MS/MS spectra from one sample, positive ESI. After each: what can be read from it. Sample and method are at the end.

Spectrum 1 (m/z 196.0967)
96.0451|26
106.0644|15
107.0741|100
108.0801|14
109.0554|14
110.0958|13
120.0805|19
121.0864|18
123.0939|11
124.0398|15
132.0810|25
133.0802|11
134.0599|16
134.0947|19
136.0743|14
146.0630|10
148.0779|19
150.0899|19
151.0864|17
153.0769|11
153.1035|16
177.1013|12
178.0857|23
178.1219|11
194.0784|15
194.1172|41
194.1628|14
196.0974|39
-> Likely formula C10H13NO3 ([M+H]+, ion C10H14NO3+). tR 21 s.

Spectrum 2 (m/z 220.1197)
94.0409|3
100.0781|2
101.0585|4
106.0660|3
117.0541|3
119.0352|11 (C5H3N4+)
120.0814|3
123.0928|5 (C7H11N2+ (C3H3N3O lost))
132.0803|3
135.0639|4
136.0637|16 (C7H8N2O+•)
138.0912|3
147.1017|4
148.0628|100 (C6H6N5+ (C4H8O lost))
149.0639|10
154.1213|3
159.0621|4
160.0625|12 (C7H6N5+ (C3H8O lost))
160.1002|3
162.0793|5
174.0962|3
175.0925|3
176.1055|4
182.1224|4
185.0827|8 (C10H9N4+ (H2O + NH3 lost))
194.1199|3
202.1081|8 (C10H12N5+ (H2O lost))
220.1192|45
-> Tentatively Zeatin, CC(=CCNc1nc[nH]c2ncnc1-2)CO (C10H13N5O, [M+H]+). Confidence 0.55. tR 24 s.
Candidates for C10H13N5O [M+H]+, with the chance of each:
- Zeatin, CC(=CCNc1nc[nH]c2ncnc1-2)CO 0.55
- 3-ethyl-1-(7H-purin-6-yl)azetidin-3-ol, CCC1(O)CN(c2ncnc3nc[nH]c23)C1 0.09
- something else 0.36

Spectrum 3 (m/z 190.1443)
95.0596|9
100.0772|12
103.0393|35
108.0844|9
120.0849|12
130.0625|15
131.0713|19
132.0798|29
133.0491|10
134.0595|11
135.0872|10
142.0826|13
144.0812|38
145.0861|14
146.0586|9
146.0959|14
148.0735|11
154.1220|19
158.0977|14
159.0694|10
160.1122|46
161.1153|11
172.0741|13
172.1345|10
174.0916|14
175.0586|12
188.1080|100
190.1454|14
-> Best ion formula, uncertain: C9H20NO3+. This scan alone may not settle the call. Much of the strong signal is not assigned to this ion. tR 24 s.

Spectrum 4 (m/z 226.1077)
107.0616|9
108.0452|100 (C6H6NO+)
109.0774|12
110.0608|12 (C6H8NO+)
114.0634|12
120.0803|11 (C8H10N+)
122.0619|12
123.0534|10
124.0980|10
125.0723|11
126.0557|16 (C6H8NO2+)
127.0331|9
135.0888|15
136.0822|8
152.0723|8
165.1066|12
166.0851|10 (C9H12NO2+ (C2H4O2 lost))
166.1058|9
178.0863|31 (C10H12NO2+ (CH4O2 lost))
179.0886|27
179.1176|8
182.0265|11
207.1151|13
209.0901|9
211.1422|11
224.0951|11
224.1278|11
226.1100|13 (C11H16NO4+ precursor)
-> Best ion formula, uncertain: C11H16NO4+. Confidence 0.59. tR 26 s.
Candidates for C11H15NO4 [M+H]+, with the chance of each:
- N-[4-(2,3-dihydroxypropoxy)phenyl]acetamide, CC(=O)Nc1ccc(OCC(O)CO)cc1 0.20
- something else 0.80

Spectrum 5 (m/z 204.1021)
92.0513|5
98.0956|4
100.0760|3 (C5H10NO+)
106.0671|5
107.0745|39
112.0768|5 (C6H10NO+ (C6H4O lost))
118.0654|3 (C8H8N+ (C4H6O2 lost))
131.0746|3
132.0797|7 (C9H10N+ (C3H4O2 lost))
134.0603|9 (C8H8NO+ (C4H6O lost))
135.0907|3
140.0689|3
144.0812|22 (C10H10N+ (C2H4O2 lost))
145.0845|4
146.0948|5
157.0876|5 (C11H11N+•)
158.0972|34 (C11H12N+ (CH2O2 lost))
159.1023|10
160.0823|4
162.0904|4 (C10H12NO+ (C2H2O lost))
174.0904|3 (C11H12NO+ (CH2O lost))
175.0912|4
176.1074|4 (C11H14NO+ (CO lost))
186.0910|17 (C12H12NO+ (H2O lost))
187.0957|13
188.1059|8
202.1255|4
204.1018|100 (C12H14NO2+ precursor)
-> The ion is C12H14NO2+. Confidence 0.99. tR 27 s.
Candidates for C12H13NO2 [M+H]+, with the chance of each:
- Cc1ccc(Cc2ccc(CO)o2)cn1 (in silico) 0.11
- something else 0.89

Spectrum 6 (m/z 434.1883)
107.9985|10
127.0856|18 (C6H11N2O+)
147.1115|9
150.0920|10 (C9H12NO+)
159.0584|10 (C6H11N2OS+)
169.0964|29 (C8H13N2O2+)
183.0927|9 (C12H11N2+)
183.1132|8 (C9H15N2O2+)
186.0818|9
201.0692|27
217.1571|13
223.0638|9 (C14H9NO2+•)
234.1231|12 (C12H16N3O2+)
235.0578|11 (C16H11S+)
239.1823|11
240.1663|10
269.1141|13 (C15H15N3O2+•)
272.1421|9
289.1650|9
306.1269|10
323.1596|26 (C20H23N2S+)
336.1374|11 (C24H18NO+ (CH10N2OS lost))
374.1644|11
376.1483|9 (C22H22N3OS+ (C3H6O lost))
392.1746|27
416.1782|16 (C25H26N3OS+ (H2O lost))
418.1644|10
434.1880|100 (C25H28N3O2S+ precursor)
-> Tentatively Brexpiprazole, O=c1ccc2ccc(OCCCCN3CCN(c4cccc5sccc45)CC3)cc2[nH]1 (C25H27N3O2S, [M+H]+). Confidence 0.58. tR 27 s.
Candidates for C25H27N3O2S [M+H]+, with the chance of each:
- Brexpiprazole, O=c1ccc2ccc(OCCCCN3CCN(c4cccc5sccc45)CC3)cc2[nH]1 0.58
- something else 0.42

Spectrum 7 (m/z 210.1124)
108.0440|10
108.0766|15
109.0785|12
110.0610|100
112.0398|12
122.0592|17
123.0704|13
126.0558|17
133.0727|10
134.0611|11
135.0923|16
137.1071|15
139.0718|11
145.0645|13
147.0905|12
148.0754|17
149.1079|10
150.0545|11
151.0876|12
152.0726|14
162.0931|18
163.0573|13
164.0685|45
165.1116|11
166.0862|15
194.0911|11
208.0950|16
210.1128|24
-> Likely formula C11H15NO3 ([M+H]+, ion C11H16NO3+). tR 28 s.

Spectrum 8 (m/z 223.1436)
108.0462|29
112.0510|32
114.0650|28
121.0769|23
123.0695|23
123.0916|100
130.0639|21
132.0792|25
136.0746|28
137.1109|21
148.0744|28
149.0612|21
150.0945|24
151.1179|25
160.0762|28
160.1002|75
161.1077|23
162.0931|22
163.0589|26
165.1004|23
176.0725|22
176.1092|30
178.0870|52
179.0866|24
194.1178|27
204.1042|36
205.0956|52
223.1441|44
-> Best ion formula, uncertain: C12H19N2O2+. tR 28 s.

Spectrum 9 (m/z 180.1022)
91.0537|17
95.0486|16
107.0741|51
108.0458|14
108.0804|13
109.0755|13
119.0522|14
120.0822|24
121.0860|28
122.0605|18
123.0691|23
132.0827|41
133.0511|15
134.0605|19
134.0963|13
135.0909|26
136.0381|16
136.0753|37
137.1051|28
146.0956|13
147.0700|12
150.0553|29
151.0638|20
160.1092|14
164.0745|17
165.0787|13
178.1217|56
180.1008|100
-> The ion is C10H14NO2+. This scan alone may not settle the call. tR 29 s.

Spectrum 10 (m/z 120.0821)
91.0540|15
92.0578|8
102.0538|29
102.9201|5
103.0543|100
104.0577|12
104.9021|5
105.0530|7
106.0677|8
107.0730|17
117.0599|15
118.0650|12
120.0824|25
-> Small ions: 118.0650 C8H8N+, 103.0543 C8H7+, 91.0540 C7H7+. Commonly read as 91.0540 (benzyl or tropylium), though other structures fit. tR 31 s.

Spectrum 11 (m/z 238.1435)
94.0271|9
94.0654|8 (C6H8N+)
108.0450|8 (C6H6NO+)
110.0702|9
118.0632|10
120.0817|69 (C8H10N+)
121.0828|13
122.0611|23 (C7H8NO+)
123.0687|9
132.0800|7 (C9H10N+)
134.0617|7
137.1073|15
138.0920|99 (C8H12NO+)
139.0923|7
146.0600|9
146.0950|15
148.0756|10 (C9H10NO+ (C4H10O2 lost))
149.0676|9
151.0893|7
163.0996|8
164.0711|10 (C9H10NO2+ (C4H10O lost))
177.1158|8
178.0851|13 (C10H12NO2+ (C3H8O lost))
190.0985|8
192.1002|11
219.1105|9
220.1013|9
238.1431|100 (C13H20NO3+ precursor)
-> Likely formula C13H19NO3 ([M+H]+, ion C13H20NO3+). Confidence 0.80. tR 32 s.
Candidates, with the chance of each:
- 3-tigloyloxy-6-(2'-hydroxy)-tropane, CC=C(C)C(=O)OC1CC2C(O)C(O)C(C1)N2C as [M+H-H2O]+ 0.14
- CC=C(C)C(=O)OCC1=CCN2CCC(O)C12 as [M+H]+ 0.03
- CC=C(C)C(=O)OCC1=CCC2CCC(O)N12 as [M+H]+ 0.03
- something else 0.80

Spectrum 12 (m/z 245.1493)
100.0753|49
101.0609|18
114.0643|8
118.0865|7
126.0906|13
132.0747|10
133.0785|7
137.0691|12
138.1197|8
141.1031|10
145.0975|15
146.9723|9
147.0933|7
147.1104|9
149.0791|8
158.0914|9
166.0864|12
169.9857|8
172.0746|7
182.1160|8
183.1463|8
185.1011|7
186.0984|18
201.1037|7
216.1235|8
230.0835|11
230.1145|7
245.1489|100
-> Best ion formula, uncertain: C11H21N2O4+. tR 33 s.

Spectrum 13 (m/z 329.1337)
120.0804|23 (C8H10N+)
146.0605|21 (C9H8NO+)
150.0901|22
160.0753|21 (C10H10NO+)
166.0874|32 (C9H12NO2+)
178.0871|62 (C10H12NO2+)
186.0914|26 (C12H12NO+)
186.1201|23
192.0648|29 (C10H10NO3+)
196.0977|100 (C10H14NO3+)
197.1302|26
200.1282|21 (C10H18NO3+)
206.0831|26
210.0998|32 (C10H14N2O3+•)
214.1155|22
219.1145|21 (C12H15N2O2+)
222.1108|40
224.0921|32 (C11H14NO4+)
227.1118|20
233.0873|30
247.1069|27 (C13H15N2O3+ (CH6O4 lost))
249.1232|21 (C13H17N2O3+ (CH4O4 lost))
271.1156|39 (C13H19O6+ (CH2N2O lost))
284.1626|29
293.1134|47 (C14H17N2O5+ (2 H2O lost))
311.1243|53 (C14H19N2O6+ (H2O lost))
327.1550|31
327.1870|63
-> Best ion formula, uncertain: C14H21N2O7+. Confidence 0.81. tR 34 s.

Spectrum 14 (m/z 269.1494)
109.0773|27
121.0775|17
123.0928|21 (C7H11N2+)
124.0824|12
134.0610|11 (C8H8NO+)
137.0467|22 (C7H7NO2+•)
140.0787|11
149.1046|12
152.0785|12
155.0818|11 (C7H11N2O2+)
158.0930|13
163.0874|15 (C9H11N2O+)
165.1011|13 (C9H13N2O+)
167.1165|12
168.0665|32 (C8H10NO3+)
169.0975|53 (C8H13N2O2+)
176.1054|11
179.1523|34
181.0972|22 (C9H13N2O2+ (C4H8O2 lost))
182.0942|12 (C10H14O3+•)
199.1087|22 (C9H15N2O3+ (C4H6O lost))
207.1109|28
208.1055|23
223.1033|12
253.1543|11
267.1336|17
267.1704|14
269.1489|100 (C13H21N2O4+ precursor)
-> Likely formula C13H20N2O4 ([M+H]+, ion C13H21N2O4+). This scan alone may not settle the call. Confidence 0.74. tR 34 s.

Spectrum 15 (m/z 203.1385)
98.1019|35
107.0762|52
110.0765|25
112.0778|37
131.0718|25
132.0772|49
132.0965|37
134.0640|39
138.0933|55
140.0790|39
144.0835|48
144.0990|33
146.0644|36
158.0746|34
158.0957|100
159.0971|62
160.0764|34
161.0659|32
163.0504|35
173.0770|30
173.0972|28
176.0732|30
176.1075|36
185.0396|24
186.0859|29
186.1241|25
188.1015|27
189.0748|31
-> Best ion formula, uncertain: C9H19N2O3+. This scan alone may not settle the call. Much of the strong signal is not assigned to this ion. tR 37 s.

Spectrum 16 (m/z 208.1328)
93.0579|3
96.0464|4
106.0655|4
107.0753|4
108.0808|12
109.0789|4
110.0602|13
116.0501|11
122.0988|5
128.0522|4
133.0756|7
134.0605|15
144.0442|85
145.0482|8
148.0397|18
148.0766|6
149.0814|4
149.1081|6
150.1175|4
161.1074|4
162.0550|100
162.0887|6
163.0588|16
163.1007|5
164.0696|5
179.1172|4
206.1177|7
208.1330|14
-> The ion is C12H18NO2+. Much of the strong signal is not assigned to this ion. tR 39 s.

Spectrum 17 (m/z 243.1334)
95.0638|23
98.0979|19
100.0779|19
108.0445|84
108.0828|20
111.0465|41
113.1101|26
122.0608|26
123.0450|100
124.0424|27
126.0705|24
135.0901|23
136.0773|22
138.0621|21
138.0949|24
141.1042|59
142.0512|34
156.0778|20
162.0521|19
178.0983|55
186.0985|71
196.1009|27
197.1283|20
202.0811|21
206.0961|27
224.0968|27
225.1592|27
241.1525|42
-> Best ion formula, uncertain: C11H19N2O4+. tR 40 s.

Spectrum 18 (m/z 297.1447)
101.0594|18 (C5H9O2+)
103.0534|16 (C8H7+)
133.0772|23 (C8H9N2+)
134.0638|22
136.0808|16
137.0704|24 (C7H9N2O+)
144.1037|21
147.0615|15
151.0879|75
165.1029|33 (C9H13N2O+)
166.0946|25
178.0873|16 (C10H12NO2+)
179.0815|74 (C9H11N2O2+)
181.0923|26
182.0940|27 (C10H14O3+•)
189.0990|15
191.1193|17 (C11H15N2O+)
195.1142|26 (C10H15N2O2+)
207.1105|18
222.0745|21 (C11H12NO4+ (C3H9NO lost))
226.1104|16 (C14H14N2O+•)
229.1269|20
251.1406|19 (C13H19N2O3+ (CH2O2 lost))
253.1489|23
278.1367|15
279.1331|100 (C14H19N2O4+ (H2O lost))
282.1430|21
295.1646|29
-> Best ion formula, uncertain: C14H21N2O5+. Confidence 0.59. tR 41 s.

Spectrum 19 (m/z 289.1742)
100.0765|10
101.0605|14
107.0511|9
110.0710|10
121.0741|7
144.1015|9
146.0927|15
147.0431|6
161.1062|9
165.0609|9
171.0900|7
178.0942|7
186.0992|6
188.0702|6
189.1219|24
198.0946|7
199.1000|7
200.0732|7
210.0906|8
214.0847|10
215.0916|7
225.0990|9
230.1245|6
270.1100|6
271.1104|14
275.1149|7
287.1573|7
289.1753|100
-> No annotation. tR 48 s.

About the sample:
Organism: Homo sapiens
Instrument: maXis
Study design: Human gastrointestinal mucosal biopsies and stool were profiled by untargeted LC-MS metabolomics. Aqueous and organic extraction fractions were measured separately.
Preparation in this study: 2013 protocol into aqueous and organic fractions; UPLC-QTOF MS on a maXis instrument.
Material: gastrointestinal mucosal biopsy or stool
Method: aqueous extract, maXis
Project: Human dataset
Repository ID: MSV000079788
